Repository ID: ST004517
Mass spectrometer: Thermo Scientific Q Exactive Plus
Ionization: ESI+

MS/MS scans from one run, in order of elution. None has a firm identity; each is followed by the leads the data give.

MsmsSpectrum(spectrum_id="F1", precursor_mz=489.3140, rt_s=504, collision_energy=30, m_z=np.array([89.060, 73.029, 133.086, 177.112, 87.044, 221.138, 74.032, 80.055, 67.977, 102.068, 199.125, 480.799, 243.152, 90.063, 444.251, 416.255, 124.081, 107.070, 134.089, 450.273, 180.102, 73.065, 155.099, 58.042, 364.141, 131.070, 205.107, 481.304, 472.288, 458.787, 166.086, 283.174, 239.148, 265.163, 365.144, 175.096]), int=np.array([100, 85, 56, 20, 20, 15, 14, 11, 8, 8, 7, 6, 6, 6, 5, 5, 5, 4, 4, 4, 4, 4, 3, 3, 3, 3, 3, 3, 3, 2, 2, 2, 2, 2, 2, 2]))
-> Fragments with one fitting formula: 133.086 C6H13O3+, 89.060 C4H9O2+, 87.044 C4H7O2+, 73.029 C3H5O2+. Possible markers: 133.086 (polyethylene glycol unit), 89.060 (polyethylene glycol unit). Formula: undetermined. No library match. The spectrum may be mixed.

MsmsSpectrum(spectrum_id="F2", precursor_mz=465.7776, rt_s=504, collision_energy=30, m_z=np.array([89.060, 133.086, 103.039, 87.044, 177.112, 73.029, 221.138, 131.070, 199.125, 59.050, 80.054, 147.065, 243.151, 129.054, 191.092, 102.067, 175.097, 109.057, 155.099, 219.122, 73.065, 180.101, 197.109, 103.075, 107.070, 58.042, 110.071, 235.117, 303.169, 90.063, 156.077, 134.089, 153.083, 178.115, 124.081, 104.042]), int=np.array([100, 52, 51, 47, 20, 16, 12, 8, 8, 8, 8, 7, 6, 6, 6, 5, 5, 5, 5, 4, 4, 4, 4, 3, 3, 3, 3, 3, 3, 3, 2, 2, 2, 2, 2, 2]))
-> Fragments with one fitting formula: 147.065 C6H11O4+, 133.086 C6H13O3+, 131.070 C6H11O3+, 129.054 C6H9O3+, 103.039 C4H7O3+, 89.060 C4H9O2+, 87.044 C4H7O2+, 73.029 C3H5O2+, 59.050 C3H7O+. Possible markers: 133.086 (polyethylene glycol unit), 89.060 (polyethylene glycol unit). Formula: undetermined. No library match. The spectrum may be mixed.

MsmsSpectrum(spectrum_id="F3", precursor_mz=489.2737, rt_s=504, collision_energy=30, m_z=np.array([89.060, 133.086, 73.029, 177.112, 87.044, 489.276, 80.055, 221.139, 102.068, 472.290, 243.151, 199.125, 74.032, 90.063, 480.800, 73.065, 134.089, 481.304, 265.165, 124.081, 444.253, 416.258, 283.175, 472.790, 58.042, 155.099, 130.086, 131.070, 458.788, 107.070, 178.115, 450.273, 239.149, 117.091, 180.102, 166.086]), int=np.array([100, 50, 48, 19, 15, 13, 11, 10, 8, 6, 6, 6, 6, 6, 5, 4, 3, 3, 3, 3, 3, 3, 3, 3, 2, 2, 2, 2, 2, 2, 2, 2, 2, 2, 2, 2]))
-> Fragments with one fitting formula: 133.086 C6H13O3+, 89.060 C4H9O2+, 87.044 C4H7O2+, 73.029 C3H5O2+. Possible markers: 133.086 (polyethylene glycol unit), 89.060 (polyethylene glycol unit). Candidate ion formulas, none certain: C21H47O8P2+ (score 0.44, explains 70%). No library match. The spectrum may be mixed.

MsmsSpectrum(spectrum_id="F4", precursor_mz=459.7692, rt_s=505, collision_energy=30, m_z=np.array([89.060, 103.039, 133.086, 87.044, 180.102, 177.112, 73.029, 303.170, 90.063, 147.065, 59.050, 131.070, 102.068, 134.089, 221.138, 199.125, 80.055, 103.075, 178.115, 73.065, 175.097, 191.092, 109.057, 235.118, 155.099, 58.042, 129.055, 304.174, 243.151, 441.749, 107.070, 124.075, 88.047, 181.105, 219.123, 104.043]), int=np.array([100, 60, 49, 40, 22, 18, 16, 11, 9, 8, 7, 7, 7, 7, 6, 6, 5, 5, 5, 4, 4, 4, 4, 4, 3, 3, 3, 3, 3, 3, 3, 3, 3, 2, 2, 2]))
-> Fragments with one fitting formula: 133.086 C6H13O3+, 131.070 C6H11O3+, 103.039 C4H7O3+, 89.060 C4H9O2+, 87.044 C4H7O2+, 73.029 C3H5O2+, 59.050 C3H7O+. Possible markers: 133.086 (polyethylene glycol unit), 89.060 (polyethylene glycol unit). Formula: undetermined. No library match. The spectrum may be mixed.

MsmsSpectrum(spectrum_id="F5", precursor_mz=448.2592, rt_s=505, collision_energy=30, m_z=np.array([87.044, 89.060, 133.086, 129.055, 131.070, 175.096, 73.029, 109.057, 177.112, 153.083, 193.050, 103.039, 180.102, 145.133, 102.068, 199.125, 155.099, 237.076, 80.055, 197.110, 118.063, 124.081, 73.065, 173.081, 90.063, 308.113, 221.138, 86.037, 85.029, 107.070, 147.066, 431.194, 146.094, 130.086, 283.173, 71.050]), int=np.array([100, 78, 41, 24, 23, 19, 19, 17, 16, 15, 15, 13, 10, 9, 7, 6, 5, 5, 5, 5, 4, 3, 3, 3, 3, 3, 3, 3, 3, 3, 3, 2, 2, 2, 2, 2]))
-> Fragments with one fitting formula: 145.133 C7H17N2O+, 133.086 C6H13O3+, 131.070 C6H11O3+, 129.055 C6H9O3+, 103.039 C4H7O3+, 89.060 C4H9O2+, 87.044 C4H7O2+, 73.029 C3H5O2+. Possible markers: 133.086 (polyethylene glycol unit), 89.060 (polyethylene glycol unit). Formula: undetermined. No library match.

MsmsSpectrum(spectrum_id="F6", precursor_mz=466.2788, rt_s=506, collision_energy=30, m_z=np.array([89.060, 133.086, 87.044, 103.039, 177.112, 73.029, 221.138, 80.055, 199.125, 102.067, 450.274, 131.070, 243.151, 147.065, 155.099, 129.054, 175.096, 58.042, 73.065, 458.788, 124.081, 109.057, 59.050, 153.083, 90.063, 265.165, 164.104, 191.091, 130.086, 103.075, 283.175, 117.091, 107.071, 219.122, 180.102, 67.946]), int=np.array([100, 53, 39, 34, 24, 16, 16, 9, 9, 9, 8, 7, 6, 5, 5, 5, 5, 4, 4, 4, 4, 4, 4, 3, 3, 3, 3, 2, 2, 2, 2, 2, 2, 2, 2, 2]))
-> Candidate ion formulas, none certain: C25H40NO7+ (score 0.56, explains 79%). If C25H40NO7+: fragments: 175.096 C8H15O4+, 147.065 C6H11O4+, 131.070 C6H11O3+, 129.054 C6H9O3+, 103.039 C4H7O3+, 87.044 C4H7O2+, 73.065 C4H9O+, 73.029 C3H5O2+. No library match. The spectrum may be mixed.

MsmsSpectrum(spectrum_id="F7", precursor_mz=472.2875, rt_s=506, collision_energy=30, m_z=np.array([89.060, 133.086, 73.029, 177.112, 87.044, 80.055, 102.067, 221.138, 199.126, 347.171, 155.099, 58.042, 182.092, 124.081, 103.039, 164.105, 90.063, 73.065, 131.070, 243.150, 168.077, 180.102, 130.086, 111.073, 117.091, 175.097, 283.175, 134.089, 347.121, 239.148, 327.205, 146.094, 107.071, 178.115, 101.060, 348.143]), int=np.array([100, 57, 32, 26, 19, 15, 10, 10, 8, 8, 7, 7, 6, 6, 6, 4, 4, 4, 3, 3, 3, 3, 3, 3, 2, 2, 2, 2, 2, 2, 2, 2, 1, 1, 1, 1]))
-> Reads as multiply charged ion. This ion alone may not settle the call.

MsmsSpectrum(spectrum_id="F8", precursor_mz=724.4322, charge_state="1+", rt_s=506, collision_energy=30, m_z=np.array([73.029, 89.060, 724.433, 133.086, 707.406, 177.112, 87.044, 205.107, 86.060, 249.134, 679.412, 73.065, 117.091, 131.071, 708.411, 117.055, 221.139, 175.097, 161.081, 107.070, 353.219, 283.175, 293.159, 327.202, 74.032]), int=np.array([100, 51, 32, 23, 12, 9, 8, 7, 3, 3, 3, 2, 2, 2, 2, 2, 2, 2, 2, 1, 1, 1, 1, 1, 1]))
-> C31H66NO17+; most likely C31H62O17 as [M+NH4]+. No structure assigned. Class: Carboxylic acids and derivatives.
Peak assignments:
- 724.433: precursor
- 707.406: C31H63O17+ loss of NH3
- 205.107: C9H17O5+
- 177.112: C8H17O4+
- 133.086: C6H13O3+
- 89.060: C4H9O2+
- 87.044: C4H7O2+
- 73.029: C3H5O2+
Ranked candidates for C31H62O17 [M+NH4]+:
- 0.15 O=C(O)CCOCCOCCOCCOCCOCCOCCOCCOCCOCCOCCOCCOCCOCCOCCO
- 0.10 O=COCCOCCOCCOCCOCCOCCOCCOCCOCCOCCOCCOCCOCCOCCOCCO (in silico)
- 0.08 COC(=O)COCCOCCOCCOCCOCCOCCOCCOCCOCCOCCOCCOCCOCCOCCO
- 0.67 none of these

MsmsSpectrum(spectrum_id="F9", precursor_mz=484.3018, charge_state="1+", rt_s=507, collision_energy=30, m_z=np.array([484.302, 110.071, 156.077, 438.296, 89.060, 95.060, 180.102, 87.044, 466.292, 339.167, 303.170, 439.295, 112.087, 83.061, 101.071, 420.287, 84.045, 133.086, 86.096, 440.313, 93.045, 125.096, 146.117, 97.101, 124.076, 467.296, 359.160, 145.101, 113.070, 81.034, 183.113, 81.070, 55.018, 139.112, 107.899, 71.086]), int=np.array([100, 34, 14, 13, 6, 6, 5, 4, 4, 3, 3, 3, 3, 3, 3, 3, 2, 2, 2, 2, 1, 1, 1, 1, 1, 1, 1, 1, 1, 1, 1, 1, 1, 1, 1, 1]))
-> Tentative composition C24H42N3O7+. This spectrum alone may not be enough to confirm it.
Peak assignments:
- 484.302: precursor
- 466.292: C24H40N3O6+ loss of H2O
- 440.313: C23H42N3O5+ loss of CO2
- 438.296: C23H40N3O5+ loss of CH2O2
- 420.287: C23H38N3O4+ loss of CH2O2 + H2O
- 339.167: C17H25NO6+•
- 180.102: C10H14NO2+
- 156.077: C6H10N3O2+
- 146.117: C7H16NO2+
- 125.096: C8H13O+
- 112.087: C5H10N3+
- 110.071: C5H8N3+
- 101.071: C4H9N2O+
- 97.101: C7H13+
- 95.060: C5H7N2+
- 93.045: C5H5N2+
- 87.044: C4H7O2+
- 86.096: C5H12N+
- 84.045: C4H6NO+
- 83.061: C4H7N2+

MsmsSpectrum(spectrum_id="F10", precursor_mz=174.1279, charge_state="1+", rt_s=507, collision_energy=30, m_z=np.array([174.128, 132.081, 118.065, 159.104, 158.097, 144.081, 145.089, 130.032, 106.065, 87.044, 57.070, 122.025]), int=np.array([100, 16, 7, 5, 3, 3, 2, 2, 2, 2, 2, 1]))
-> Likely 2,2,4-Trimethyl-1,2-dihydroquinoline, CC1=CC(C)(C)Nc2ccccc21 or a close isomer (C12H15N, [M+H]+). Class: Quinolines and derivatives.
Peak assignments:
- 174.128: precursor
- 159.104: C11H13N+•
- 158.097: C11H12N+ loss of CH4
- 145.089: C10H11N+•
- 144.081: C10H10N+ loss of C2H6
- 132.081: C9H10N+ loss of C3H6
- 118.065: C8H8N+ loss of C4H8
- 106.065: C7H8N+ loss of C5H8
- 57.070: C4H9+
Ranked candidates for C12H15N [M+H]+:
- 0.43 2,2,4-Trimethyl-1,2-dihydroquinoline, CC1=CC(C)(C)Nc2ccccc21
- 0.57 none of these

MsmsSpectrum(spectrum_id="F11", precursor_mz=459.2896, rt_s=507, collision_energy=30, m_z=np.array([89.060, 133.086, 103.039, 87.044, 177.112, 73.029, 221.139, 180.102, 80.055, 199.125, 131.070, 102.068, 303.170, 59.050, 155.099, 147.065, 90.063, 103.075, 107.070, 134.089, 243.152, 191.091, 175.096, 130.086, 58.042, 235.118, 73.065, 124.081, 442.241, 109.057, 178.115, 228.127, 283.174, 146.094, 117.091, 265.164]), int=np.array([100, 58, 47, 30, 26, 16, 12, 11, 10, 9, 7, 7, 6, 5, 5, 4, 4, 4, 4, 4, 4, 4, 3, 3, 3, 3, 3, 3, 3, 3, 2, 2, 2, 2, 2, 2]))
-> Fragments with one fitting formula: 133.086 C6H13O3+, 131.070 C6H11O3+, 103.039 C4H7O3+, 89.060 C4H9O2+, 87.044 C4H7O2+, 73.029 C3H5O2+, 59.050 C3H7O+. Possible markers: 133.086 (polyethylene glycol unit), 89.060 (polyethylene glycol unit). Formula: undetermined. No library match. The spectrum may be mixed.

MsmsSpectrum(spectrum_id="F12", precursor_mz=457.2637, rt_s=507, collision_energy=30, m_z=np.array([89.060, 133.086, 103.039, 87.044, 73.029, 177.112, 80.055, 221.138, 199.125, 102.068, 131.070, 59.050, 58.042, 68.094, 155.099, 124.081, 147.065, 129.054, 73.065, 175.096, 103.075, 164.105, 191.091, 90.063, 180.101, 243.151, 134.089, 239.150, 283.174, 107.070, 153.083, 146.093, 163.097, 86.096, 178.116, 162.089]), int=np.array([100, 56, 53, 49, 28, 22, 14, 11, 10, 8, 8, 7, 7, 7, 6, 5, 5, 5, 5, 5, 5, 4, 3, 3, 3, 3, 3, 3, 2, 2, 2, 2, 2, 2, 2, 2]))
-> Tentative composition C21H37N4O7+. This scan alone may not settle the call.
Peak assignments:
- 221.138: C10H21O5+
- 177.112: C8H17O4+
- 175.096: C8H15O4+
- 147.065: C6H11O4+
- 133.086: C6H13O3+
- 131.070: C6H11O3+
- 129.054: C6H9O3+
- 103.075: C5H11O2+
- 103.039: C4H7O3+
- 89.060: C4H9O2+
- 87.044: C4H7O2+
- 73.065: C4H9O+
- 73.029: C3H5O2+
- 59.050: C3H7O+

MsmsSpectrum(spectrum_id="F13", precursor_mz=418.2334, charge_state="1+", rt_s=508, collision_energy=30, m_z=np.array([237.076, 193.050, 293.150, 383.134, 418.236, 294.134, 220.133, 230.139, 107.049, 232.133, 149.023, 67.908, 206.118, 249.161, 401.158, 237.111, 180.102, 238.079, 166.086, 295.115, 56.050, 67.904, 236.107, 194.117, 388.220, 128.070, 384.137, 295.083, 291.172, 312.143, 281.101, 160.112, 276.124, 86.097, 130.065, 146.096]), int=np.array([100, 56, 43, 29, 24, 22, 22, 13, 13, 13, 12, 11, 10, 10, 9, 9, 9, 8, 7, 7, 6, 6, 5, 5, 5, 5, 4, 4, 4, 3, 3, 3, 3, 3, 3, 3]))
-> Candidate ion formulas, none certain: C22H32N3O5+ (score 0.56, explains 75%). Top candidate: [M+H]+ of C22H31N3O5. If C22H32N3O5+: peaks explained: 294.134 C15H20NO5+, 293.150 C15H21N2O4+, 237.076 C12H13O5+, 232.133 C14H18NO2+, 230.139 C11H20NO4+, 220.133 C13H18NO2+, 206.118 C12H16NO2+, 194.117 C11H16NO2+, 193.050 C10H9O4+, 180.102 C10H14NO2+, 166.086 C9H12NO2+, 149.023 C8H5O3+, 128.070 C6H10NO2+, 107.049 C7H7O+, 56.050 C3H6N+. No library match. The spectrum may be mixed.

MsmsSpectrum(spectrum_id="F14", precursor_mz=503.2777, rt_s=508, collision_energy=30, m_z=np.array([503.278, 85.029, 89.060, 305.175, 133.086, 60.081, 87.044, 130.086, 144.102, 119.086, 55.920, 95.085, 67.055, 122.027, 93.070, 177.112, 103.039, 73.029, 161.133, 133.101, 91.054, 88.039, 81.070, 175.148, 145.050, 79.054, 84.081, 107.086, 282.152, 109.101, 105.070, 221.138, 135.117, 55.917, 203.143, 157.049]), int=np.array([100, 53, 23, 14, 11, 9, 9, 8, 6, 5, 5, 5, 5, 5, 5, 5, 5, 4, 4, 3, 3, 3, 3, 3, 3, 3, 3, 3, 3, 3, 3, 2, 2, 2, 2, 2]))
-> Fragments with one fitting formula: 161.133 C12H17+, 145.050 C6H9O4+, 144.102 C7H14NO2+, 133.101 C10H13+, 133.086 C6H13O3+, 130.086 C6H12NO2+, 119.086 C9H11+, 107.086 C8H11+, 103.039 C4H7O3+, 95.085 C7H11+, 93.070 C7H9+, 91.054 C7H7+, 89.060 C4H9O2+, 88.039 C3H6NO2+, 87.044 C4H7O2+, 85.029 C4H5O2+, 84.081 C5H10N+, 81.070 C6H9+, 79.054 C6H7+, 73.029 C3H5O2+, 67.055 C5H7+, 60.081 C3H10N+. Possible markers: 133.086 (polyethylene glycol unit), 89.060 (polyethylene glycol unit), 85.029 (the acylcarnitine marker). Candidate ion formulas, none certain: C24H43N2O7S+ (score 0.14, explains 96%). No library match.

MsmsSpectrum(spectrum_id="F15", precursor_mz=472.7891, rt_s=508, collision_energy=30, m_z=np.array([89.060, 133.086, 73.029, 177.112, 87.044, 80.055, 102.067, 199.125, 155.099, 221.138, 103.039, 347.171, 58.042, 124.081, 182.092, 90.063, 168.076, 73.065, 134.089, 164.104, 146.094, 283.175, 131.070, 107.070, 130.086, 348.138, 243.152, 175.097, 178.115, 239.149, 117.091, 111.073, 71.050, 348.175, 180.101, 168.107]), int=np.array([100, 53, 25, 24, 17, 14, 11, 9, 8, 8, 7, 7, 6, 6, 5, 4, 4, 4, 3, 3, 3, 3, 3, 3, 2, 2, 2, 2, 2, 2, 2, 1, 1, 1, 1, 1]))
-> Fragments with one fitting formula: 133.086 C6H13O3+, 103.039 C4H7O3+, 89.060 C4H9O2+, 87.044 C4H7O2+, 73.029 C3H5O2+. Possible markers: 133.086 (polyethylene glycol unit), 89.060 (polyethylene glycol unit). Formula: undetermined. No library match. The spectrum may be mixed.

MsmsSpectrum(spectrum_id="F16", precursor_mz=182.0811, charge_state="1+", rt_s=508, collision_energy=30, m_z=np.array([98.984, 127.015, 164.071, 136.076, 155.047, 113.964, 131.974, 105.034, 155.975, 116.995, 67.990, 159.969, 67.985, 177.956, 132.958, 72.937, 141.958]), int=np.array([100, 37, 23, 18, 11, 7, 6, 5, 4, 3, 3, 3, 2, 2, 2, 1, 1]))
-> Composition C9H12NO3+; not identified further. This scan alone may not settle the call. Much of the strong signal is not assigned to this ion.
